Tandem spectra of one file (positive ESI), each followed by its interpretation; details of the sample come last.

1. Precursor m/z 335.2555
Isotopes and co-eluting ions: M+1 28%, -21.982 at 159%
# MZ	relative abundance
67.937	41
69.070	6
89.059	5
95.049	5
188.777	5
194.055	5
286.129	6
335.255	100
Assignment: Composition C19H36NaO3+; not identified further. This ion alone may not settle the call. It comes off at 903 s. CE 30.

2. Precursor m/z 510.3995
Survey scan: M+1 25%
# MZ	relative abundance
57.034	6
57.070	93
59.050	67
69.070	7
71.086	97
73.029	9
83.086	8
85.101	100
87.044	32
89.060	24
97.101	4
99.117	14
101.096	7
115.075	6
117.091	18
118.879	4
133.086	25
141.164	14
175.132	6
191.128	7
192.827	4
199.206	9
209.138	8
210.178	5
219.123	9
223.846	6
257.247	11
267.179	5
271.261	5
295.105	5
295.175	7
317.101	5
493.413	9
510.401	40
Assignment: Ion C26H56NO8+, likely [M+NH4]+ of C26H52O8; structure open. Estimated probability 0.75. It comes off at 904 s. CE 30.
Peaks:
- 510.401: C26H56NO8+ precursor
- 295.175: C13H27O7+
- 267.179: C12H27O6+
- 257.247: C16H33O2+
- 219.123: C10H19O5+
- 209.138: C9H21O5+
- 199.206: C13H27O+
- 191.128: C9H19O4+
- 175.132: C9H19O3+
- 141.164: C10H21+
- 117.091: C6H13O2+
- 115.075: C6H11O2+
- 101.096: C6H13O+
- 99.117: C7H15+
- 97.101: C7H13+
- 89.060: C4H9O2+
- 87.044: C4H7O2+
- 85.101: C6H13+
- 83.086: C6H11+
- 73.029: C3H5O2+
- 71.086: C5H11+
- 69.070: C5H9+
- 59.050: C3H7O+
- 57.070: C4H9+
- 57.034: C3H5O+

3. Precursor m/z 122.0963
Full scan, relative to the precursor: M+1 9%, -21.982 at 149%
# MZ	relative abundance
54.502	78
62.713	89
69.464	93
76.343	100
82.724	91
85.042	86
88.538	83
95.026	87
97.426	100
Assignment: Tentative composition C8H12N+. This scan alone may not settle the call. Much of the strong signal is not assigned to this ion. It comes off at 904 s. CE 30.

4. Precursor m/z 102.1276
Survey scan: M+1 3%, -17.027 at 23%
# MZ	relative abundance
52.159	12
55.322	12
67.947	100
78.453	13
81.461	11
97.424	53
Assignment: Tentative composition C6H16N+. This scan alone may not settle the call. Much of the strong signal is not assigned to this ion. It comes off at 904 s. CE 30.

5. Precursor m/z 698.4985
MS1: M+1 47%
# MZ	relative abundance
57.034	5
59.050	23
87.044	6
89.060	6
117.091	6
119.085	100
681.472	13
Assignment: Tentative composition C42H68NO7+. This scan alone may not settle the call. Estimated probability 0.71. It comes off at 905 s. CE 30.
Peaks:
- 681.472: C42H65O7+ loss of NH3
- 119.085: C9H11+
- 117.091: C6H13O2+
- 87.044: C4H7O2+
- 59.050: C3H7O+
- 57.034: C3H5O+

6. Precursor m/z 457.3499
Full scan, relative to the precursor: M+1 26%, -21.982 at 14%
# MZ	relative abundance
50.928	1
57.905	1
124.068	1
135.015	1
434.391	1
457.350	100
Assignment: Composition C24H50NaO6+; not identified further. This ion alone may not settle the call. It comes off at 906 s. CE 30.

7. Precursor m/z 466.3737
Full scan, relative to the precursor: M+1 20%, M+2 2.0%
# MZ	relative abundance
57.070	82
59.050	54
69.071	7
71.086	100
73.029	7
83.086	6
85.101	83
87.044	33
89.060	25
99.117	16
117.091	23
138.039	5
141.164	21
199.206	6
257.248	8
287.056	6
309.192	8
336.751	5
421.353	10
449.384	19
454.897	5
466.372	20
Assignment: Ion C24H52NO7+, likely [M+NH4]+ of C24H48O7; structure open. Estimated probability 0.81. It comes off at 907 s. CE 30.
Peaks:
- 466.372: C24H52NO7+ precursor
- 421.353: C23H49O6+ loss of CH3NO
- 309.192: C14H29O7+
- 257.248: C16H33O2+
- 199.206: C13H27O+
- 141.164: C10H21+
- 117.091: C6H13O2+
- 99.117: C7H15+
- 87.044: C4H7O2+
- 85.101: C6H13+
- 83.086: C6H11+
- 73.029: C3H5O2+
- 71.086: C5H11+
- 69.071: C5H9+
- 59.050: C3H7O+
- 57.070: C4H9+

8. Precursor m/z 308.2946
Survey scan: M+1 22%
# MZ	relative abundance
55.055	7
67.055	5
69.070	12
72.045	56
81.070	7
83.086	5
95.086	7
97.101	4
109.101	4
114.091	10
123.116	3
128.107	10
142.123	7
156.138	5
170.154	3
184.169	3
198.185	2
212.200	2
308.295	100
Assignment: A weak lead: FA 18:2 amide of dimethylamine, C20H37NO, [M+H]+. Estimated probability 0.60. It comes off at 912 s. CE 30.
Peaks:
- 308.295: C20H38NO+ precursor
- 212.200: C13H26NO+ loss of C7H12
- 198.185: C12H24NO+
- 184.169: C11H22NO+
- 170.154: C10H20NO+
- 156.138: C9H18NO+
- 142.123: C8H16NO+
- 128.107: C7H14NO+
- 123.116: C9H15+
- 114.091: C6H12NO+
- 109.101: C8H13+
- 97.101: C7H13+
- 95.086: C7H11+
- 83.086: C6H11+
- 81.070: C6H9+
- 72.045: C3H6NO+
- 69.070: C5H9+
- 67.055: C5H7+
- 55.055: C4H7+

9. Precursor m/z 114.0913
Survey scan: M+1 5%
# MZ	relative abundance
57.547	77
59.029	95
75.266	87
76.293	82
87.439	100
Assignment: Tentative composition C6H12NO+. This scan alone may not settle the call. Much of the strong signal is not assigned to this ion. It comes off at 912 s. CE 30.

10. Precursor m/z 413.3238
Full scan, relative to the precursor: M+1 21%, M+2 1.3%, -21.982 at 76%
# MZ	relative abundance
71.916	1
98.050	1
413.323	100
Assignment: Composition C22H46NaO5+; not identified further. This ion alone may not settle the call. It comes off at 914 s. CE 30.

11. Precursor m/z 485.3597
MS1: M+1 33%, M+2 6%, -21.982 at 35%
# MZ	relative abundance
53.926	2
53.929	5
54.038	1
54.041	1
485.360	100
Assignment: Composition C29H50NaO4+; not identified further. This ion alone may not settle the call. It comes off at 915 s. CE 30.

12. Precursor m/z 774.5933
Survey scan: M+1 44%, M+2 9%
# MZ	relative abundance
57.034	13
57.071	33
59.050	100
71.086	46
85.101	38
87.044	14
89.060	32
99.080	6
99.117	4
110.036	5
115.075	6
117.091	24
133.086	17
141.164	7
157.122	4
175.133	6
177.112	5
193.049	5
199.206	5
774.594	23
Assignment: Ion C39H84NO13+, likely [M+NH4]+ of C39H80O13; structure open. Estimated probability 0.78. It comes off at 916 s. CE 30.
Peaks:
- 774.594: C39H84NO13+ precursor
- 199.206: C13H27O+
- 193.049: C10H9O4+
- 177.112: C8H17O4+
- 175.133: C9H19O3+
- 157.122: C9H17O2+
- 141.164: C10H21+
- 117.091: C6H13O2+
- 115.075: C6H11O2+
- 99.117: C7H15+
- 99.080: C6H11O+
- 89.060: C4H9O2+
- 87.044: C4H7O2+
- 85.101: C6H13+
- 71.086: C5H11+
- 59.050: C3H7O+
- 57.071: C4H9+
- 57.034: C3H5O+
Ranked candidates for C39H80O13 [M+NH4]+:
- CCCCCCCCCCOCC(C)OCC(C)OCC(C)OCC(C)OCC(C)OCCOCCOCCOCCOCCOCCOCCO (in silico), p=0.21
- none of these, p=0.79

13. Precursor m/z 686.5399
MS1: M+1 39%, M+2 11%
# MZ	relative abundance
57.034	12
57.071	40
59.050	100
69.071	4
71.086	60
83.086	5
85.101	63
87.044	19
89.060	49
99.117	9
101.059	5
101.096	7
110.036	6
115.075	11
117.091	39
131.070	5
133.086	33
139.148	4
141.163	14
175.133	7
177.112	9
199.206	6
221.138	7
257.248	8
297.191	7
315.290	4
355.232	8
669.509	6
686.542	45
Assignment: Ion C35H76NO11+, likely [M+NH4]+ of C35H72O11; structure open. Likely class: Organooxygen compounds. Estimated probability 0.87. It comes off at 916 s. CE 30.
Peaks:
- 686.542: C35H76NO11+ precursor
- 355.232: C16H35O8+
- 315.290: C19H39O3+
- 297.191: C13H29O7+
- 257.248: C16H33O2+
- 221.138: C10H21O5+
- 199.206: C13H27O+
- 177.112: C8H17O4+
- 175.133: C9H19O3+
- 141.163: C10H21+
- 139.148: C10H19+
- 131.070: C6H11O3+
- 117.091: C6H13O2+
- 115.075: C6H11O2+
- 101.096: C6H13O+
- 101.059: C5H9O2+
- 99.117: C7H15+
- 89.060: C4H9O2+
- 87.044: C4H7O2+
- 85.101: C6H13+
- 83.086: C6H11+
- 71.086: C5H11+
- 69.071: C5H9+
- 59.050: C3H7O+
- 57.071: C4H9+
- 57.034: C3H5O+
Ranked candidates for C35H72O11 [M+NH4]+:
- CCCCCCCCCCOCC(C)OCC(C)OCC(C)OCC(C)OCC(C)OCCOCCOCCOCCOCCO (in silico), p=0.20
- none of these, p=0.80

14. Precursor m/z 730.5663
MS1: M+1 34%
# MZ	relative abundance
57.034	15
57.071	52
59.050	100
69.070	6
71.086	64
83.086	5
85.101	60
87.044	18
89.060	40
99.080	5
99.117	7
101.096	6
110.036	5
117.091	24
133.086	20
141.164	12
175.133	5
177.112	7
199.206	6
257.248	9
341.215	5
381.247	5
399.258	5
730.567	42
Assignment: Ion C37H80NO12+, likely [M+NH4]+ of C37H76O12; structure open. Estimated probability 0.83. It comes off at 916 s. CE 30.
Peaks:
- 730.567: C37H80NO12+ precursor
- 399.258: C18H39O9+
- 381.247: C18H37O8+
- 257.248: C16H33O2+
- 199.206: C13H27O+
- 177.112: C8H17O4+
- 175.133: C9H19O3+
- 141.164: C10H21+
- 117.091: C6H13O2+
- 101.096: C6H13O+
- 99.117: C7H15+
- 99.080: C6H11O+
- 89.060: C4H9O2+
- 87.044: C4H7O2+
- 85.101: C6H13+
- 83.086: C6H11+
- 71.086: C5H11+
- 69.070: C5H9+
- 59.050: C3H7O+
- 57.071: C4H9+
- 57.034: C3H5O+
Ranked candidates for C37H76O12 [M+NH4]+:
- CCCCCCCCCCOCC(C)OCC(C)OCC(C)OCC(C)OCC(C)OCCOCCOCCOCCOCCOCCO (in silico), p=0.21
- none of these, p=0.79

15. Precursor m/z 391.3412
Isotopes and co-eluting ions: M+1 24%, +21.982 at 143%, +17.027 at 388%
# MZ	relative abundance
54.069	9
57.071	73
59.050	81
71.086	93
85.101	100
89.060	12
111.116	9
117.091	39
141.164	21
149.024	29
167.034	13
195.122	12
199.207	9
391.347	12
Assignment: [M+H]+ of C22H46O5; a weak lead is CCCCCCCCCCOCC(C)OCC(C)OCC(C)OCC(C)O or something close to it. Likely class: Organooxygen compounds. Estimated probability 0.53. It comes off at 918 s. CE 30.
Peaks:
- 195.122: C8H19O5+
- 141.164: C10H21+
- 117.091: C6H13O2+
- 111.116: C8H15+
- 85.101: C6H13+
- 71.086: C5H11+
- 59.050: C3H7O+
- 57.071: C4H9+
Ranked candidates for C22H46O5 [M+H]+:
- CCCCCCCCCCOCC(C)OCC(C)OCC(C)OCC(C)O, p=0.53
- 2-[2-[2-(2-decoxypropoxy)propoxy]propoxy]propan-1-ol, CCCCCCCCCCOC(C)COC(C)COC(C)COC(C)CO, p=0.11
- none of these, p=0.36

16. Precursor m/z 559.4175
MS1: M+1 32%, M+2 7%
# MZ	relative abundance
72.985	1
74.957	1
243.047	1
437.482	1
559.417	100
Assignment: Composition C29H60NaO8+; not identified further. This ion alone may not settle the call. It comes off at 926 s. CE 30.

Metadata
Mass spectrometer: Thermo Scientific Q Exactive Plus
